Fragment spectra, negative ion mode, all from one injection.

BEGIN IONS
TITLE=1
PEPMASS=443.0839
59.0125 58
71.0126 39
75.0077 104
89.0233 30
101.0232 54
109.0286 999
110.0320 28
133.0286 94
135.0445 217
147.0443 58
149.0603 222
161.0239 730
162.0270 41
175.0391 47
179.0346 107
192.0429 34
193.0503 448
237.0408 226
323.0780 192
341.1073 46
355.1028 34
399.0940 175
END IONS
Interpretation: Reads as metal adduct ion. CE 27.5.

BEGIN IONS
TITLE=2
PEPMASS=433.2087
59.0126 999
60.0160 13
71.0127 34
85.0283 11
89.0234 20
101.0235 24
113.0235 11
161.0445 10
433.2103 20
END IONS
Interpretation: Ion formula C20H33O10-; adduct and structure open. CE 27.5.

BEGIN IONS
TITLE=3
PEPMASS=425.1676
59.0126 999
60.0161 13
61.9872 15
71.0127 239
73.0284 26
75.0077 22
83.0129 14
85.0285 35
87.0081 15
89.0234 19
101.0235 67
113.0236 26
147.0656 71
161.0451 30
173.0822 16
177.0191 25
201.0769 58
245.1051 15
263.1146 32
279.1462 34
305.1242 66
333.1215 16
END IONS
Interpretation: Ranked ion formulas (unconfirmed): C18H25N4O8- (97% of fragment height). CE 27.5.

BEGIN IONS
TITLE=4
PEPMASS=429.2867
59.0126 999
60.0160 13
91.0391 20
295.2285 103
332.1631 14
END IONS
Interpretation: Ranked ion formulas (unconfirmed): C24H37N4O3- (86% of fragment height). CE 27.5.

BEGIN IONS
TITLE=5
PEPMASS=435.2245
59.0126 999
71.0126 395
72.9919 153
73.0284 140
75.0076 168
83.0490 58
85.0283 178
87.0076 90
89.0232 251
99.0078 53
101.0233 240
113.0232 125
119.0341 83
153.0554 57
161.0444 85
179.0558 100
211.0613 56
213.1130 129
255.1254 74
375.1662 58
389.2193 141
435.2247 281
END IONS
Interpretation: Ranked ion formulas (unconfirmed): C21H31N4O6- (89% of fragment height). Mass differences fit CH2O2 to 389.2193. CE 27.5.

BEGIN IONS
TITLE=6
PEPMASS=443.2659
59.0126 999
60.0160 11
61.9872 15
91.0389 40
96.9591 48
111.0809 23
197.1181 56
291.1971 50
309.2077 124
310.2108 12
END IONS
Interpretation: Ranked ion formulas (unconfirmed): C24H35N4O4- (80% of fragment height). CE 27.5.

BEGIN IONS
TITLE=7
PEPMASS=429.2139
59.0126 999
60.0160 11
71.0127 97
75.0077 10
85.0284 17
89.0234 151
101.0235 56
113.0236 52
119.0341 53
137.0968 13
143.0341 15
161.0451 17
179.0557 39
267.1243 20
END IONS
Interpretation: Ranked ion formulas (unconfirmed): C22H29N4O5- (97% of fragment height). CE 27.5.

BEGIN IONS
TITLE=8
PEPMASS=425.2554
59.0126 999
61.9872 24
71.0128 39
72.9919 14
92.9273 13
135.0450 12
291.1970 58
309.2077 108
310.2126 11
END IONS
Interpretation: Ranked ion formulas (unconfirmed): C24H33N4O3- (79% of fragment height). CE 27.5.

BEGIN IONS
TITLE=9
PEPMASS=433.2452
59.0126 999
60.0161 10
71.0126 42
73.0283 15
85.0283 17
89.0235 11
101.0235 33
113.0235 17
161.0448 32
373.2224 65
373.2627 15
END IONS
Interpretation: Ranked ion formulas (unconfirmed): C22H33N4O5- (86% of fragment height). CE 27.5.

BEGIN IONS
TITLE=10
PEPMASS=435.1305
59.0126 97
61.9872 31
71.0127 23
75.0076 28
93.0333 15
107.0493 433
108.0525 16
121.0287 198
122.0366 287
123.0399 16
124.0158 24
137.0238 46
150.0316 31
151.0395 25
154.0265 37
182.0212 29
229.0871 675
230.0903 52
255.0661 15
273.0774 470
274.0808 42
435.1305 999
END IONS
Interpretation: Ranked ion formulas (unconfirmed): C22H19N4O6- (85% of fragment height). Mass differences fit C6H10O5 to 273.0774. Small ions: 122.0366 C5H4N3O-. CE 27.5.

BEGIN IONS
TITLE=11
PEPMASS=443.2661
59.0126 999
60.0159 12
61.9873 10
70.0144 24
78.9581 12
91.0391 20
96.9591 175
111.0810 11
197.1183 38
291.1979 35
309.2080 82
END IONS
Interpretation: Ranked ion formulas (unconfirmed): C24H35N4O4- (68% of fragment height). CE 27.5.

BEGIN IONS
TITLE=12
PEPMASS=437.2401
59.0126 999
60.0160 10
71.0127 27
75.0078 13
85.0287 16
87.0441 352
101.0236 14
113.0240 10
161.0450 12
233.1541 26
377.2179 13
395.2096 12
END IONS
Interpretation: Ranked ion formulas (unconfirmed): C21H33N4O6- (85% of fragment height). CE 27.5.

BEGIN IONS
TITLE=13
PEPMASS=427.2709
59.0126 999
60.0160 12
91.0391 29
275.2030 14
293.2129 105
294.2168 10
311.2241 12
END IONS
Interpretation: Ranked ion formulas (unconfirmed): C24H35N4O3- (89% of fragment height). CE 27.5.

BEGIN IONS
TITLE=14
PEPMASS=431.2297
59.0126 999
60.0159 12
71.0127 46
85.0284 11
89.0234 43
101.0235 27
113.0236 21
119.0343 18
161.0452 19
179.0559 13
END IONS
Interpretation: Ranked ion formulas (unconfirmed): C22H31N4O5- (95% of fragment height). CE 27.5.

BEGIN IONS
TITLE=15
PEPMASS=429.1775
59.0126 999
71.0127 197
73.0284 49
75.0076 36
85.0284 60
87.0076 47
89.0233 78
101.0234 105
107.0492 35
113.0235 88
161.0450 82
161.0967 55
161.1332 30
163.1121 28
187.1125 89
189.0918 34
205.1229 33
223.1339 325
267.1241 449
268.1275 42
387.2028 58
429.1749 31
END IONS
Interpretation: Ranked ion formulas (unconfirmed): C21H25N4O6- (90% of fragment height). Mass differences fit C6H10O5 to 267.1241. CE 27.5.

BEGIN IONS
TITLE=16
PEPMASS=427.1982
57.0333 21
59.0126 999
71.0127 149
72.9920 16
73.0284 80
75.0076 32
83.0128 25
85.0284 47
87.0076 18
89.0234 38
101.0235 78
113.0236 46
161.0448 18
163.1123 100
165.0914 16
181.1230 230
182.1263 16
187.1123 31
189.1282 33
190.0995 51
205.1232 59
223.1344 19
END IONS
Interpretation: Ranked ion formulas (unconfirmed): C22H27N4O5- (100% of fragment height). CE 27.5.

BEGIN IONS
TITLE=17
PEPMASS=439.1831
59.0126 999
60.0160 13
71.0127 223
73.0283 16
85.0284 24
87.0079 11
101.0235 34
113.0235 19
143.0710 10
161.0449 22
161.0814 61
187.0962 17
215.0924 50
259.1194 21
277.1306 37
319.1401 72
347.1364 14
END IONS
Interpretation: Ion formula C18H31O12-; adduct and structure open. CE 27.5.

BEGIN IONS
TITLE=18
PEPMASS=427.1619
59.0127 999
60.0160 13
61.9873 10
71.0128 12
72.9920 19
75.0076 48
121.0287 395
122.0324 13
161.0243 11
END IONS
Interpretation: Ranked ion formulas (unconfirmed): C21H23N4O6- (82% of fragment height). CE 27.5.

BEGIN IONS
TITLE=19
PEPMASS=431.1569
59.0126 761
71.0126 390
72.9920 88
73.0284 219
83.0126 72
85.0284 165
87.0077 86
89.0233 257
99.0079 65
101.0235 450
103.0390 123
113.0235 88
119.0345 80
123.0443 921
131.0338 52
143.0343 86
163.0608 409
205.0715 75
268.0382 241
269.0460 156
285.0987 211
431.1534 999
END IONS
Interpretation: Ranked ion formulas (unconfirmed): C20H23N4O7- (97% of fragment height). Mass differences fit C6H10O4 to 285.0987. CE 27.5.

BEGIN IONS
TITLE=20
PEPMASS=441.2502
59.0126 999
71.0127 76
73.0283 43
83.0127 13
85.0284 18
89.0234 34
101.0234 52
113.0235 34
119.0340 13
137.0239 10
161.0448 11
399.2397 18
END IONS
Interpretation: Ranked ion formulas (unconfirmed): C24H33N4O4- (100% of fragment height). CE 27.5.

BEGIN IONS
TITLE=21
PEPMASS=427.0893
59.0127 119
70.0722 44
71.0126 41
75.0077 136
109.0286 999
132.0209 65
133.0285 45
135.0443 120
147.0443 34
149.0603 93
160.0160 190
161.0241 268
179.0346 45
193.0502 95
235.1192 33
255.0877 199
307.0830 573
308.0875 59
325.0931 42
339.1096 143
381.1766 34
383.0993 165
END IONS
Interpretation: Ranked ion formulas (unconfirmed): C19H15N4O8- (94% of fragment height). Mass differences fit CO2 to 383.0993. CE 27.5.

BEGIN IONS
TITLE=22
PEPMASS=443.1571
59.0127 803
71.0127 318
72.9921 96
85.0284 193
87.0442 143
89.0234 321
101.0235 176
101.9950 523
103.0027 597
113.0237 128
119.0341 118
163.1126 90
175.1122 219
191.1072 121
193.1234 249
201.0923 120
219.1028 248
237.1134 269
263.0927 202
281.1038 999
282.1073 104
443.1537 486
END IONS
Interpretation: Peaks explained: 281.1038 C14H17O6-, 263.0927 C14H15O5-, 237.1134 C13H17O4-, 219.1028 C13H15O3-, 201.0923 C13H13O2-, 193.1234 C12H17O2-. Likely formula C20H28O11 ([M-H]-, ion C20H27O11-). CE 27.5.

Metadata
Source given for the study: Causonis japonica
Mass spectrometer: Q Exactive
Project: Reference metabolome of Causonis japonica, several tissues, redundant spectra removed
